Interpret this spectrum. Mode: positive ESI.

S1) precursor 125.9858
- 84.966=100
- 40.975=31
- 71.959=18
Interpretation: Reads as inorganic or metal-containing ion. Confidence 0.80. Observed at 0.2 min.

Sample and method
Source given for the study: unidentified soil organisms
MS platform: TripleTOF 5600
Method: positive mode, TripleTOF 5600
Material: soil
Project: Nitrogen deposition soil samples
Repository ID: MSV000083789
